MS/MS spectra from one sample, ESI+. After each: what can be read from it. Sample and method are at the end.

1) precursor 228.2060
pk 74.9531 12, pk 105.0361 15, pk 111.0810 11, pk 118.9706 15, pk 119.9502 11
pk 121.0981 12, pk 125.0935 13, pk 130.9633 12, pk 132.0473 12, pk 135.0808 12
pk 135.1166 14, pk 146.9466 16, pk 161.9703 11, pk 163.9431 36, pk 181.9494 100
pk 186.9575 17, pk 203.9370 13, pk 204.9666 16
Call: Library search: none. Formula: undetermined. By mass alone: 111.0810 C7H11O+. RT = 95 s

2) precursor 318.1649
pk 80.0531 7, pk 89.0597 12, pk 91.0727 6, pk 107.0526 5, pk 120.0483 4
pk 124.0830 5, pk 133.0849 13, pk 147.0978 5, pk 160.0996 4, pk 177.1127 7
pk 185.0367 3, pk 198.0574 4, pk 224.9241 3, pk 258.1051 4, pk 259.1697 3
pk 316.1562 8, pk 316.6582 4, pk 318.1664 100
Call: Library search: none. Formula: undetermined. By mass alone: 89.0597 C4H9O2+. Possible markers: 89.0597 (polyethylene glycol unit). RT = 133 s

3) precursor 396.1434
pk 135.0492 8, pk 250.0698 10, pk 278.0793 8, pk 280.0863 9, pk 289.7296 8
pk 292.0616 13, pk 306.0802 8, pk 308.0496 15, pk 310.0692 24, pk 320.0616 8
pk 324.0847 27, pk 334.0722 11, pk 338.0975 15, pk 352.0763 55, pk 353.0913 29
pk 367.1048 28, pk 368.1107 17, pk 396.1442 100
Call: Peaks explained: 368.1107 C20H18NO6+, 324.0847 C18H14NO5+, 310.0692 C17H12NO5+. Ion formula probably C22H22NO6+. RT = 185 s

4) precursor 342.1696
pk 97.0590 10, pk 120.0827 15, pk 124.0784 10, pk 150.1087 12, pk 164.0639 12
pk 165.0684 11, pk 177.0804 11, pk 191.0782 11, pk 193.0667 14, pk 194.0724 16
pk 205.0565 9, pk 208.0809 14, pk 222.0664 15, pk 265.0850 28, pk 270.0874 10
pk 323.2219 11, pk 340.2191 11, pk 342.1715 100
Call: Ion formula C20H24NO4+; adduct and structure open. RT = 109 s

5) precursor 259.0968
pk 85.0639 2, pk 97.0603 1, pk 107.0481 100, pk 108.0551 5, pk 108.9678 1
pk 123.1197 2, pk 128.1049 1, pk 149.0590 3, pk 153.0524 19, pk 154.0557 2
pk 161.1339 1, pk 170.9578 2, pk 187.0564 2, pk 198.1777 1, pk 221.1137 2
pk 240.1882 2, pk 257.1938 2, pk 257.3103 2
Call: Likely O-Desmethylangolensin, CC(C(=O)c1ccc(O)cc1O)c1ccc(O)cc1 (C15H14O4, [M+H]+). Likely class: Stilbenes. This scan alone may not settle the call. RT = 197 s.
Possible structures for C15H14O4 [M+H]+ (probability): 0.86 O-Desmethylangolensin, CC(C(=O)c1ccc(O)cc1O)c1ccc(O)cc1; 0.14 not listed

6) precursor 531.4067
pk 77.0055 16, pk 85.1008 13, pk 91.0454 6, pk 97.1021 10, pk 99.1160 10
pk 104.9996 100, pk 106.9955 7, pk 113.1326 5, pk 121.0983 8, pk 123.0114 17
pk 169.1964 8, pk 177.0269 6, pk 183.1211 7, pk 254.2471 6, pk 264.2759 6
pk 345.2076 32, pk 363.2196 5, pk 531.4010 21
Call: Peaks explained: 345.2076 C18H33O4S+, 104.9996 C3H5O2S+. [M+H]+ of C30H58O5S; probably CCCCCCCCCCCCOC(=O)CCSCCC(=O)OCCCCCCC(O)CCCCC or a near isomer. Likely class: Carboxylic acids and derivatives. RT = 541 s.
Possible structures for C30H58O5S [M+H]+ (probability): 0.16 CCCCCCCCCCCCOC(=O)CCSCCC(=O)OCCCCCCC(O)CCCCC; 0.14 CCCCCCCCCCCCOC(=O)CCSCC(O)C(=O)OCCCCCCCCCCCC; 0.08 Didodecyl 3,3'-sulphinylbispropionate, CCCCCCCCCCCCOC(=O)CC[S+]([O-])CCC(=O)OCCCCCCCCCCCC; 0.03 CCCCCCCCCCCCOC(=O)CCSCCC(=O)OCCCCCCCCCCCCO (in silico); 0.59 not listed

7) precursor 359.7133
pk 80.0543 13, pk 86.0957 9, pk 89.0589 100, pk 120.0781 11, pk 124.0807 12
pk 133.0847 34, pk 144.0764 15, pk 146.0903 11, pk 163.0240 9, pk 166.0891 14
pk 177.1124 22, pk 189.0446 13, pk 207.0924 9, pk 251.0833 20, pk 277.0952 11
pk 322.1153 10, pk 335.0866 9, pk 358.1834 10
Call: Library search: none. Formula: undetermined. By mass alone: 89.0589 C4H9O2+, 86.0957 C5H12N+. Possible markers: 89.0589 (polyethylene glycol unit). RT = 145 s

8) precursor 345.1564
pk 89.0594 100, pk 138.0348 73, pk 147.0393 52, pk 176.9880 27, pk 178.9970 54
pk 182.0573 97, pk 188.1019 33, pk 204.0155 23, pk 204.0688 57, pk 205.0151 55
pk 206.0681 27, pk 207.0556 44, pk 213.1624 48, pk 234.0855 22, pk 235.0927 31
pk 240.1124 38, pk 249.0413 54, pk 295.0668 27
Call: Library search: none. Formula: undetermined. By mass alone: 89.0594 C4H9O2+. Possible markers: 89.0594 (polyethylene glycol unit). RT = 141 s

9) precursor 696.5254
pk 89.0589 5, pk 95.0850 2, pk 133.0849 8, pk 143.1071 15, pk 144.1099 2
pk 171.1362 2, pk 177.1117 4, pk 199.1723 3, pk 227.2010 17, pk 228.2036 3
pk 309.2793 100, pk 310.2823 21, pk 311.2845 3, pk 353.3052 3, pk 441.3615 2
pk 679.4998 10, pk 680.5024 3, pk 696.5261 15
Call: Fragment formulas: 309.2793 C20H37O2+, 227.2010 C14H27O2+. [M+NH4]+ of C36H70O11; a weak lead is CCCCCCCCC=CCCCCCCCC(=O)OCCOCCOCCOCCOCCOCCOCCOCCOCCO or something close to it. RT = 346 s.
Possible structures for C36H70O11 [M+NH4]+ (probability): 0.54 CCCCCCCCC=CCCCCCCCC(=O)OCCOCCOCCOCCOCCOCCOCCOCCOCCO; 0.46 not listed

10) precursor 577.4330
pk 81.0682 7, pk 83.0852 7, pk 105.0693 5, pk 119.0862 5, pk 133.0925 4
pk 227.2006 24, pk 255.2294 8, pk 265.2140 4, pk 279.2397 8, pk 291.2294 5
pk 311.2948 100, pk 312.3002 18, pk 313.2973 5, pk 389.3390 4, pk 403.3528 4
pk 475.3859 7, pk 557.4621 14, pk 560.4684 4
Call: Ion formula probably C31H61O9+. This scan alone may not settle the call. RT = 421 s.
Possible structures for C31H60O9 [M+H]+ (probability): 0.24 CCCCCCCCCCCCCCCCCC(=O)OCCOCCOCCOCCOCCOCCC(=O)O; 0.09 CCCCCCCCCCCCCCCCCC(=O)OCCOCCOCCOCCOCCOCC(=O)OC; 0.67 not listed

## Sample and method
Organism or sample type: Homo sapiens
Acquired on: maXis
Study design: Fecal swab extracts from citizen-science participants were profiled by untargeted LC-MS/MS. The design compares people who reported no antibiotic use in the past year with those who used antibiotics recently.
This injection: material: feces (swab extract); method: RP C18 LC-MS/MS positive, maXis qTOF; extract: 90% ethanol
Study: AMG 500 antibiotics 09222016
MassIVE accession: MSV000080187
